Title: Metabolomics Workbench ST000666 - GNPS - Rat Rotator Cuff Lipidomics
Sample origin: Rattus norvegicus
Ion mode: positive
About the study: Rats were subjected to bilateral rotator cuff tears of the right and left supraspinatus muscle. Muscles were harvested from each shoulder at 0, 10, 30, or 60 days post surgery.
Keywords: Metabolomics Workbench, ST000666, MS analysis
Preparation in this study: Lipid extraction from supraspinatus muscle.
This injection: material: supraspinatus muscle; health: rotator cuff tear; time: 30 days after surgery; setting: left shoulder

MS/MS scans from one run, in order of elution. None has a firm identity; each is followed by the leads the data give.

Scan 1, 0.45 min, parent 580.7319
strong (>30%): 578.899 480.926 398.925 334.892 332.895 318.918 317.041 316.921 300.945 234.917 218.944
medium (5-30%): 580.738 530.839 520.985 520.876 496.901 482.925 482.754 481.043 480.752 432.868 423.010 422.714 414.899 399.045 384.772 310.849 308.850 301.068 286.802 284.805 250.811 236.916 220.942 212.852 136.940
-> Likely inorganic or metal-containing ion. Estimated probability 0.80.

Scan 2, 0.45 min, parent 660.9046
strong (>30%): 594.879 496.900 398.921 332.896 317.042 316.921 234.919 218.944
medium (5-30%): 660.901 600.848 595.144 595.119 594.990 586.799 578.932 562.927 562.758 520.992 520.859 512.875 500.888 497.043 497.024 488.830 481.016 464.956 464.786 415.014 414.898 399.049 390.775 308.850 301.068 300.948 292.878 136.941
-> Likely inorganic or metal-containing ion. Estimated probability 0.65.

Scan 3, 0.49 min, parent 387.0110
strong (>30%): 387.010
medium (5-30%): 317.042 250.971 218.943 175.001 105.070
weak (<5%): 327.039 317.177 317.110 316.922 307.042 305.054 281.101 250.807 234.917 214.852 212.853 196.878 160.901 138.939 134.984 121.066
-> Low-mass fragments fit 105.070 C8H9+. Formula candidates: C10H13KN4O8P+ (60% of fragment height).

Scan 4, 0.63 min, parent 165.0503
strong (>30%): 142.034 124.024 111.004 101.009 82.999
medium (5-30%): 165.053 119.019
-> Likely magnesium adduct ion: MgC6H9N2O2+. Estimated probability 0.87.

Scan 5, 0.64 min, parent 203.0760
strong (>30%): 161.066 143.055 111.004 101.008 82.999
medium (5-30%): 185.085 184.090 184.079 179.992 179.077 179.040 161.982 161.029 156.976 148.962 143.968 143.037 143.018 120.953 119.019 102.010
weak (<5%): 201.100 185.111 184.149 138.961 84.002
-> Neutral losses: C2H2O to 161.066, C3H6 to 161.029, C2H4O2 to 143.055.

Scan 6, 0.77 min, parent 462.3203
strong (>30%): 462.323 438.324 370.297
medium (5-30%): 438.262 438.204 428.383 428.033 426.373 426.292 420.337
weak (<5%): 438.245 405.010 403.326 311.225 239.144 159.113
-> Formula candidates: C27H44NO5+ (34% of fragment height).

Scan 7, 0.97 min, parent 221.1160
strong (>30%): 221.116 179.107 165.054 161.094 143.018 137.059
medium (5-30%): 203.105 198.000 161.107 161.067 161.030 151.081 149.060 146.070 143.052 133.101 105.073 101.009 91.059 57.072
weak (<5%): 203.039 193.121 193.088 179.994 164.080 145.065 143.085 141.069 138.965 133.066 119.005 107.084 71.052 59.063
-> Neutral losses: H2O to 203.105, C4H8 to 165.054, C2H4O2 to 161.094. Low-mass fragments fit 161.107 C10H13N2+, 133.101 C10H13+.

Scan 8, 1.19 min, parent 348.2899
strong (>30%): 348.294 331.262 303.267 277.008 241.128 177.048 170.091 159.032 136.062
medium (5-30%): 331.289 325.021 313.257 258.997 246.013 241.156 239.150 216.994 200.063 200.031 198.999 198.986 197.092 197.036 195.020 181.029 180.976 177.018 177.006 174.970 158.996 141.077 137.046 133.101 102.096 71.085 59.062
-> Low-mass fragments fit 141.077 C5H9N4O+, 133.101 C10H13+, 71.085 C5H11+.

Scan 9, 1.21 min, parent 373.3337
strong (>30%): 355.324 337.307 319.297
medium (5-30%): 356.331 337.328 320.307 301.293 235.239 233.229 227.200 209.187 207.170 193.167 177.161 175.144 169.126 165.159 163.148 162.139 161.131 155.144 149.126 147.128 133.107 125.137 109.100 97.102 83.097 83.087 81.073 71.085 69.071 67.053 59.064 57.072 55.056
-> Tentative composition C22H45O4+. This scan alone may not settle the call.

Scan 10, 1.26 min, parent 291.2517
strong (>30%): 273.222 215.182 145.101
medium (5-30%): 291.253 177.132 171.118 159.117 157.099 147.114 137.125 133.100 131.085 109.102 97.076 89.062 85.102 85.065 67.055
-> Low-mass fragments fit 97.076 C5H9N2+, 85.102 C6H13+.

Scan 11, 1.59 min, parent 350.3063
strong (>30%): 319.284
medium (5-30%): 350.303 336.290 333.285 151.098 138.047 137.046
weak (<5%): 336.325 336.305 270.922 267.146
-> The ion is C22H40NO2+. This ion alone may not settle the call.

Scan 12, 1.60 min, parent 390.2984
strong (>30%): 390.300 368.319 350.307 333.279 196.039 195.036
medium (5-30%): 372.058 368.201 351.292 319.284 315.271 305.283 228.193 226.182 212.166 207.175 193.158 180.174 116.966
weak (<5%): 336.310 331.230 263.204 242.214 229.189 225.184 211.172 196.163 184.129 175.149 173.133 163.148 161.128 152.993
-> The ion is C22H41NNaO3+. This ion alone may not settle the call.

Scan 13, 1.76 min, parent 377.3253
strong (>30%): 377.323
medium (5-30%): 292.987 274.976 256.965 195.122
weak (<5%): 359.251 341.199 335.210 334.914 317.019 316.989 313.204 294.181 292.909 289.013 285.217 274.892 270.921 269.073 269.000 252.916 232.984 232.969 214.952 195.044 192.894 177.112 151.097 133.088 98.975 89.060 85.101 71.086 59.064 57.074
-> Low-mass fragments fit 89.060 C4H9O2+, 85.101 C6H13+, 71.086 C5H11+. Commonly read as 89.060 (polyethylene glycol unit), though other structures fit.

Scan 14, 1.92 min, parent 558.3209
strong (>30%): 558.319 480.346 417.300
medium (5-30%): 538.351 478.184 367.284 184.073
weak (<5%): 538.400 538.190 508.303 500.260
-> Neutral losses: C2H8NO4P to 417.300. Formula candidates: C28H49NO8P+ (60% of fragment height).

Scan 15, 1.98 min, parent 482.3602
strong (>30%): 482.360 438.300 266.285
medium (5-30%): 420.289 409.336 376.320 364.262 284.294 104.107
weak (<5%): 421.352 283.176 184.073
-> Tentative composition C24H53NO6P+. This spectrum alone may not be enough to confirm it. Estimated probability 0.60.
Fragment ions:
  104.107 C5H14NO+
  184.073 C5H15NO4P+
  266.285 C18H36N+
  284.294 C18H38NO+
  364.262 C18H39NO4P+
  376.320 C24H42NO2+
  420.289 C21H43NO5P+ (loss of C3H10O)
  438.300 C21H45NO6P+ (loss of C3H8)
  482.360 precursor

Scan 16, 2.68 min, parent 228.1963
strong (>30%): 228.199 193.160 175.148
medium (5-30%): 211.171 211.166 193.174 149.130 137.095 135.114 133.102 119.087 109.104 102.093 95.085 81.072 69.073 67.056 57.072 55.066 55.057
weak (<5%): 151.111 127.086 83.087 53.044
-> Neutral losses: H2O + NH3 to 193.160. Low-mass fragments fit 95.085 C7H11+.
